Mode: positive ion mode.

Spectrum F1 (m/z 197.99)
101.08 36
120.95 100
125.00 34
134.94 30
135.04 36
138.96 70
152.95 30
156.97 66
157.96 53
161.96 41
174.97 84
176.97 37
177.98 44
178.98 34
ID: Likely inorganic or metal-containing ion. It comes off at 7.2 min.

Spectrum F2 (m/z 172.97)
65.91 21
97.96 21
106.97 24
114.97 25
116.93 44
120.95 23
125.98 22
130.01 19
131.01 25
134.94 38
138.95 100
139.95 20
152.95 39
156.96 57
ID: Likely inorganic or metal-containing ion. It comes off at 3.9 min.

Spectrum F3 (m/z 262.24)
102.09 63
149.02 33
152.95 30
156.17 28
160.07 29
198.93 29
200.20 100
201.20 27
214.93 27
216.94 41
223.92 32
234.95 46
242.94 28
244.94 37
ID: Tentative composition C14H32NO3+. It comes off at 3.8 min.

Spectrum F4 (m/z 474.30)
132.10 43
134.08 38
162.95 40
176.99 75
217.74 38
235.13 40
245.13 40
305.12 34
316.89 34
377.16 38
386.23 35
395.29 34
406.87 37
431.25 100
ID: Tentative composition C22H46NNaO6P+. This scan alone may not settle the call. It comes off at 6.6 min.

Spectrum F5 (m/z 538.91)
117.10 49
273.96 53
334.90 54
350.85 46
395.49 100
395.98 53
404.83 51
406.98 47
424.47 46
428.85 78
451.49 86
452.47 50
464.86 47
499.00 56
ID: Likely inorganic or metal-containing ion. It comes off at 4.4 min.

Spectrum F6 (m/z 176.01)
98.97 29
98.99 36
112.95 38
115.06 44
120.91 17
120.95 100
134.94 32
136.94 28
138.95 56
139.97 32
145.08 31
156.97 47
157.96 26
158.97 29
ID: Likely inorganic or metal-containing ion. It comes off at 5.5 min.

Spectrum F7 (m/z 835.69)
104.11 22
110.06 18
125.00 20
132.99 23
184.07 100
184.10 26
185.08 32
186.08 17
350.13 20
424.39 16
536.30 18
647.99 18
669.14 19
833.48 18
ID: A weak lead: PC 38:0, C46H92NO8P, [M+NH4]+. It comes off at 6.7 min.

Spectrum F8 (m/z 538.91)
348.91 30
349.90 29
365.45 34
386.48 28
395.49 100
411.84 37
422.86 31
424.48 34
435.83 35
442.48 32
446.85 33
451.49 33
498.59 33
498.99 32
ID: Likely inorganic or metal-containing ion. It comes off at 4.0 min.

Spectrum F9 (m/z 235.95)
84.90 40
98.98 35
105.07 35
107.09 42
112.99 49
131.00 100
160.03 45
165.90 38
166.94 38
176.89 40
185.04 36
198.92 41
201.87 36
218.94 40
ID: Likely inorganic or metal-containing ion. It comes off at 4.4 min.

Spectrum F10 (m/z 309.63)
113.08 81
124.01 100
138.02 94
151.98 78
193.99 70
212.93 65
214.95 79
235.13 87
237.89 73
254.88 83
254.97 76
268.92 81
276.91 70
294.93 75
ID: Likely inorganic or metal-containing ion. It comes off at 4.5 min.

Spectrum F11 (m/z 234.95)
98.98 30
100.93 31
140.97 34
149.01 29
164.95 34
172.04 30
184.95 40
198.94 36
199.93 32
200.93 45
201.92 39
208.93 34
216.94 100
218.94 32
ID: Likely inorganic or metal-containing ion. It comes off at 4.0 min.

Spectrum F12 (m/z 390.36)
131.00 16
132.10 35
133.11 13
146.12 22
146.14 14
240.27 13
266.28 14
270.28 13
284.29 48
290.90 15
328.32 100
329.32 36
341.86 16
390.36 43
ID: Tentative composition C22H48NO4+. It comes off at 5.5 min.

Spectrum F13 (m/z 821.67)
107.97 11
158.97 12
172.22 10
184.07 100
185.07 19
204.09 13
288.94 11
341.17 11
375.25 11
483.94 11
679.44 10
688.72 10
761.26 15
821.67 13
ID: C45H94N2O8P+; most likely C45H90NO8P as [M+NH4]+. No structure assigned. It comes off at 6.8 min.

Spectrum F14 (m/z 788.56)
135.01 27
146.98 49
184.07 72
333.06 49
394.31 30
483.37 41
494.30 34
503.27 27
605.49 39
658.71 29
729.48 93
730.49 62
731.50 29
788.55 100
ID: Tentative composition C44H80NNaO7P+. It comes off at 6.8 min.

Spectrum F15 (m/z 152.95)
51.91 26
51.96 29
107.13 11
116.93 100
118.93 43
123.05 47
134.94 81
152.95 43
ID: Likely inorganic or metal-containing ion. It comes off at 3.5 min.

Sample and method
Species named by the depositors: Bryozoan and Tunicates
MS platform: maXis
Preparation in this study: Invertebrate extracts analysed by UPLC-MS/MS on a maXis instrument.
Study design: Extracts of bryozoan and tunicate invertebrates from a reef were profiled by UPLC-MS/MS for molecular networking.
Method: UPLC-MS/MS, maXis
Material: invertebrate extract (bryozoan or tunicate)
Title: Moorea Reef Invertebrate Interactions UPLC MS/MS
